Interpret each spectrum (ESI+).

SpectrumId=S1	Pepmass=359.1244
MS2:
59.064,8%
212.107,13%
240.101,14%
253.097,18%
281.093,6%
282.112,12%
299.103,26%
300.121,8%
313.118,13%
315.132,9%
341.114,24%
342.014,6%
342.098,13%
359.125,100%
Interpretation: Tentative composition C18H19N2O6+. Estimated probability 0.77. tR 0.4 min.
Annotated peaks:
m/z 212.107 C14H14NO+
m/z 240.101 C12H16O5+•
m/z 253.097 C15H13N2O2+
m/z 281.093 C16H13N2O3+
m/z 282.112 C17H16NO3+
m/z 299.103 C16H15N2O4+
m/z 313.118 C17H17N2O4+
m/z 341.114 C18H17N2O5+
m/z 342.098 C18H16NO6+
m/z 359.125 C18H19N2O6+ (precursor)

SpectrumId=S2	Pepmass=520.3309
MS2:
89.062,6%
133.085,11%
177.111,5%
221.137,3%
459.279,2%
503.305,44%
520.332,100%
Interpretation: [M+NH4]+ of C22H46O12, probably undecaethylene glycol, OCCOCCOCCOCCOCCOCCOCCOCCOCCOCCOCCO. Class: Organooxygen compounds. Estimated probability 0.84. tR 0.4 min.
Ranked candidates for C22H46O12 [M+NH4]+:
0.84 undecaethylene glycol, OCCOCCOCCOCCOCCOCCOCCOCCOCCOCCOCCO
0.16 other
Annotated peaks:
m/z 133.085 C6H13O3+ from *CCOCCOCCO
m/z 459.279 C20H43O11+ from *OCCOCCOCCOCCOCCOCCOCCOCCOCCOCCO
m/z 503.305 C22H47O12+
m/z 520.332 C22H50NO12+ (precursor)

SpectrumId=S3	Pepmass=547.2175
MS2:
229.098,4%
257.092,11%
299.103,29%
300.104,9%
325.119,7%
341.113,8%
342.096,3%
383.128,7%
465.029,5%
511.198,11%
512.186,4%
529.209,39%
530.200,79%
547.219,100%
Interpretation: Tentative composition C29H31N4O7+. A better scan would help confirm this. Estimated probability 0.60. tR 0.4 min.
Annotated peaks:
m/z 229.098 C13H13N2O2+
m/z 257.092 C14H13N2O3+
m/z 299.103 C16H15N2O4+
m/z 325.119 C18H17N2O4+
m/z 341.113 C18H17N2O5+
m/z 511.198 C29H27N4O5+
m/z 529.209 C29H29N4O6+
m/z 547.219 C29H31N4O7+ (precursor)

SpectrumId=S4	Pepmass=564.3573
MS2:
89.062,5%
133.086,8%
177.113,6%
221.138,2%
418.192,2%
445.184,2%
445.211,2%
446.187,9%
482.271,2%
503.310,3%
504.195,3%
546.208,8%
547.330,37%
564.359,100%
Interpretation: [M+NH4]+ of C24H50O13, probably dodecaethylene glycol, OCCOCCOCCOCCOCCOCCOCCOCCOCCOCCOCCOCCO. A better scan would help confirm this. Estimated probability 0.75. tR 0.4 min.
Ranked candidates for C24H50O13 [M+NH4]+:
0.75 dodecaethylene glycol, OCCOCCOCCOCCOCCOCCOCCOCCOCCOCCOCCOCCO
0.25 other
Annotated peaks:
m/z 133.086 C6H13O3+ from *CCOCCOCCO
m/z 177.113 C8H17O4+ from *CCOCCOCCOCCO
m/z 221.138 C10H21O5+ from *CCOCCOCCOCCOCCO
m/z 547.330 C24H51O13+
m/z 564.359 C24H54NO13+ (precursor)

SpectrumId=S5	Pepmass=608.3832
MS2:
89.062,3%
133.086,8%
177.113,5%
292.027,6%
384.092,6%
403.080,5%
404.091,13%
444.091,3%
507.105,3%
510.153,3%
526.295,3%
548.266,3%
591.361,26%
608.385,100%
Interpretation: [M+NH4]+ of C26H54O14, probably HO-PEG13-OH, OCCOCCOCCOCCOCCOCCOCCOCCOCCOCCOCCOCCOCCO. A better scan would help confirm this. Estimated probability 0.87. tR 0.4 min.
Ranked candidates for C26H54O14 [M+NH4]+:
0.87 HO-PEG13-OH, OCCOCCOCCOCCOCCOCCOCCOCCOCCOCCOCCOCCOCCO
0.13 other
Annotated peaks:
m/z 133.086 C6H13O3+ from *CCOCCOCCO
m/z 177.113 C8H17O4+ from *CCOCCOCCOCCO
m/z 591.361 C26H55O14+
m/z 608.385 C26H58NO14+ (precursor)

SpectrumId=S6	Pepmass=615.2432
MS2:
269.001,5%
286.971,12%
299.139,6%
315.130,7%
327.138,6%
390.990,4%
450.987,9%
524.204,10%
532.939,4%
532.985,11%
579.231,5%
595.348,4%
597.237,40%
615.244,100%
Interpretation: Tentative composition C33H35N4O8+. A better scan would help confirm this. Estimated probability 0.83. tR 0.4 min.
Annotated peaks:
m/z 299.139 C17H19N2O3+
m/z 315.130 C12H19N4O6+
m/z 327.138 C23H19O2+
m/z 524.204 C27H30N3O8+
m/z 597.237 C33H33N4O7+
m/z 615.244 C33H35N4O8+ (precursor)

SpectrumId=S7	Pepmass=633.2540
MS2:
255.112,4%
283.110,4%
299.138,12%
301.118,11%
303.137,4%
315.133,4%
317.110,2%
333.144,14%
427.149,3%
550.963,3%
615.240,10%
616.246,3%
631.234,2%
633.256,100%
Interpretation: C33H37N4O9+; most likely C33H36N4O9 as [M+H]+. No structure assigned. Class: Tetrapyrroles and derivatives. Estimated probability 0.89. tR 0.4 min.
Annotated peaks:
m/z 255.112 C15H15N2O2+
m/z 283.110 C19H13N3+•
m/z 299.138 C17H19N2O3+
m/z 301.118 C16H17N2O4+
m/z 315.133 C17H19N2O4+
m/z 317.110 C11H17N4O7+
m/z 333.144 C17H21N2O5+
m/z 427.149 C22H23N2O7+
m/z 633.256 C33H37N4O9+ (precursor)

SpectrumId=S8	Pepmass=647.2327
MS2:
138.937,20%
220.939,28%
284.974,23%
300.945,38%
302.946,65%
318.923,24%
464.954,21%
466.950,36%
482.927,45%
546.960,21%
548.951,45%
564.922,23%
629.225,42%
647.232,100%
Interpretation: Tentative composition C30H40NaO14+. A better scan would help confirm this. tR 0.4 min.

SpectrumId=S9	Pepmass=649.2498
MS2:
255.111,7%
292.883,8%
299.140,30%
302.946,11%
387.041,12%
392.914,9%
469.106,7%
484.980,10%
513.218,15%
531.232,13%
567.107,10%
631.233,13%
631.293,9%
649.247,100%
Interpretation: The ion is C33H37N4O10+. A better scan would help confirm this. tR 0.4 min.

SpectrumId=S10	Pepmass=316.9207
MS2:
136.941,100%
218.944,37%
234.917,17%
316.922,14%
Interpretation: Reads as salt cluster ion (C4H9O8PNaK2+). Estimated probability 0.97. tR 0.4 min.

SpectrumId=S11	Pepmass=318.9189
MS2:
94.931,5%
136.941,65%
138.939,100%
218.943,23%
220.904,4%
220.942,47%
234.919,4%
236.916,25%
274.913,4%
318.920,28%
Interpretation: Likely inorganic or metal-containing ion. Estimated probability 0.80. tR 0.4 min.

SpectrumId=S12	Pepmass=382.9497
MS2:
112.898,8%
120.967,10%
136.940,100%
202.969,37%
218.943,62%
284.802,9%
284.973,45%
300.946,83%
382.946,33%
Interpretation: Likely inorganic or metal-containing ion. Estimated probability 0.80. tR 0.4 min.

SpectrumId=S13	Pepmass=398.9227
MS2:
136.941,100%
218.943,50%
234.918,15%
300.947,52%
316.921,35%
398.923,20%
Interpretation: Likely inorganic or metal-containing ion. Estimated probability 0.80. tR 0.4 min.

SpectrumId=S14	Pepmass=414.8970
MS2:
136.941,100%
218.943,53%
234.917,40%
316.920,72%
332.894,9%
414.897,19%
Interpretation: Likely inorganic or metal-containing ion. Estimated probability 0.80. tR 0.4 min.

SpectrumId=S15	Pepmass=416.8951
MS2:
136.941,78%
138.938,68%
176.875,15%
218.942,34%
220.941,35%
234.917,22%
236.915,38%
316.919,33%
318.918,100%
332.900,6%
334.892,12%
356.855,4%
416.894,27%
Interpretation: Likely inorganic or metal-containing ion. Estimated probability 0.80. tR 0.4 min.

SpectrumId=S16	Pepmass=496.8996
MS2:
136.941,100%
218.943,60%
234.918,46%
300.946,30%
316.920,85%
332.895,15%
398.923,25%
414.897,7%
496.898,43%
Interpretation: Likely inorganic or metal-containing ion. Estimated probability 0.80. tR 0.4 min.

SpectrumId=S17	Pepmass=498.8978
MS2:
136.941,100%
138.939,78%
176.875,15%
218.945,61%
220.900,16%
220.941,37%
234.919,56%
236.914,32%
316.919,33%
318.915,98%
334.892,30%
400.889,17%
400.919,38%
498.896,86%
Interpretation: Likely inorganic or metal-containing ion. Estimated probability 0.80. tR 0.4 min.

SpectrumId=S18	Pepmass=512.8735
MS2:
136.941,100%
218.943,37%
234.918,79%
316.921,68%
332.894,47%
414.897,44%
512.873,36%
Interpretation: Likely inorganic or metal-containing ion. Estimated probability 0.80. tR 0.5 min.

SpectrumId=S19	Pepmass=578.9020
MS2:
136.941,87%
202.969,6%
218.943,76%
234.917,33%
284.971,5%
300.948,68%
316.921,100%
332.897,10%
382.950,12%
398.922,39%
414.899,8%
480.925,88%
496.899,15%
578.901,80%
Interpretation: Likely inorganic or metal-containing ion. Estimated probability 0.80. tR 0.5 min.

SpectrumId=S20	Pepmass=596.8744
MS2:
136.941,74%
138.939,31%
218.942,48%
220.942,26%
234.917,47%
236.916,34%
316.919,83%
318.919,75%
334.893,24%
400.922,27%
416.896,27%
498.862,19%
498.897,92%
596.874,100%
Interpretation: Likely inorganic or metal-containing ion. Estimated probability 0.80. tR 0.5 min.

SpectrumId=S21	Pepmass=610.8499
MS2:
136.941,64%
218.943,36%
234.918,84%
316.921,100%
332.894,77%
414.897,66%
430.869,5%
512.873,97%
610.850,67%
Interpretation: Likely inorganic or metal-containing ion. Estimated probability 0.80. tR 0.5 min.

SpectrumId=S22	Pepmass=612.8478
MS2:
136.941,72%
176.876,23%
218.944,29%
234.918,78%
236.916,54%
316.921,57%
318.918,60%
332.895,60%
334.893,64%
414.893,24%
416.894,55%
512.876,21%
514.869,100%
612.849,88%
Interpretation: Likely inorganic or metal-containing ion. Estimated probability 0.80. tR 0.5 min.

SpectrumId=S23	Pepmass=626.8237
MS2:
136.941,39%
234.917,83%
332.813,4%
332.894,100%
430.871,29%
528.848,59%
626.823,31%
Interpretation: Likely inorganic or metal-containing ion. Estimated probability 0.80. tR 0.5 min.

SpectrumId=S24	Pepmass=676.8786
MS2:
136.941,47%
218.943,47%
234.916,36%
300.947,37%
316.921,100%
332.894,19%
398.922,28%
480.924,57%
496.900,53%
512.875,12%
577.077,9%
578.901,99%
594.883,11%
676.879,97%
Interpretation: Likely inorganic or metal-containing ion. Estimated probability 0.80. tR 0.5 min.

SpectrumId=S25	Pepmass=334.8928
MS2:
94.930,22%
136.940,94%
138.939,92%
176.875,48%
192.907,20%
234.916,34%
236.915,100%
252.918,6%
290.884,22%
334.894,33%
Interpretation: Likely inorganic or metal-containing ion. Estimated probability 0.80. tR 0.5 min.

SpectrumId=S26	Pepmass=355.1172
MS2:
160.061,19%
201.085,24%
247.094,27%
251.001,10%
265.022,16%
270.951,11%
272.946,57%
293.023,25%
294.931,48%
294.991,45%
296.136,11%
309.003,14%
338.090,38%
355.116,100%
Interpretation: Neutral losses: NH3 to 338.090. tR 0.5 min.

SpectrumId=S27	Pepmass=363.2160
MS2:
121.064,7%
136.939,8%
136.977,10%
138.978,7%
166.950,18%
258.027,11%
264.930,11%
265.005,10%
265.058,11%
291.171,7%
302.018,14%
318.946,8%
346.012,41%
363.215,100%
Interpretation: Tentative composition C21H31O5+. tR 0.5 min.

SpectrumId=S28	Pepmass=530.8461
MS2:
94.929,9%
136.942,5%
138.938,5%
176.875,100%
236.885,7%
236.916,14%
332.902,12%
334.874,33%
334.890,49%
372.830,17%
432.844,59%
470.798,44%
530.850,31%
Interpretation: Likely inorganic or metal-containing ion. Estimated probability 0.80. tR 0.5 min.

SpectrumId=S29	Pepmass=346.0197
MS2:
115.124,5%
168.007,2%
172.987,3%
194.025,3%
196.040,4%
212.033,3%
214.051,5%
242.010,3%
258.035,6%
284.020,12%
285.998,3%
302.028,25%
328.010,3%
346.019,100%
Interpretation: Likely metal adduct ion. Estimated probability 0.65. tR 0.5 min.

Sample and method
Species named by the depositors: Homo sapiens/Rattus norvegicus
Method: QTOF positive mode
Project: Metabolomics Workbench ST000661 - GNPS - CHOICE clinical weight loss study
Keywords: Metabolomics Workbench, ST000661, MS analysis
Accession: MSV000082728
